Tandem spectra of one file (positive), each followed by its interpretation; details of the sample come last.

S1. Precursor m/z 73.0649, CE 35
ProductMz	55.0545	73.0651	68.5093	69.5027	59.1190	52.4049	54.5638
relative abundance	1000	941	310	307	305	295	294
Ion formula C4H9O+; adduct and structure open. This scan alone may not settle the call. tR 7.5 min.

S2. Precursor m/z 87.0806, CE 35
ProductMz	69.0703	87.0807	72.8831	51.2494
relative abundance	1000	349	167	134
C5H11O+; most likely C5H10O as [M+H]+. No structure assigned. tR 7.6 min.
Peak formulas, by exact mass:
- 87.0807 = C5H11O+ precursor
- 69.0703 = C5H9+ (loss of H2O)
Ranked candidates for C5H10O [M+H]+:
- Cyclopentanol, OC1CCCC1 (11%)
- Methyl isopropyl ketone, CC(=O)C(C)C (8%)
- Isovaleraldehyde, CC(C)CC=O (5%)
- Pentanal, CCCCC=O (4%)
- 2-methyl-3-buten-2-ol, C=CC(C)(C)O (4%)
- not listed (68%)

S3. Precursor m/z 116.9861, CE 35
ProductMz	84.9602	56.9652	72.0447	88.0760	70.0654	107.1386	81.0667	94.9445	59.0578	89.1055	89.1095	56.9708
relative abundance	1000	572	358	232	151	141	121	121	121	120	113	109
Likely inorganic or metal-containing ion. This scan alone may not settle the call. tR 7.6 min.

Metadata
Source: Vibrio cholerae
MS platform: Thermo Fusion Orbitrap
Strain: N16961 background
Material: bacterial cells
Method: rp pos
Sample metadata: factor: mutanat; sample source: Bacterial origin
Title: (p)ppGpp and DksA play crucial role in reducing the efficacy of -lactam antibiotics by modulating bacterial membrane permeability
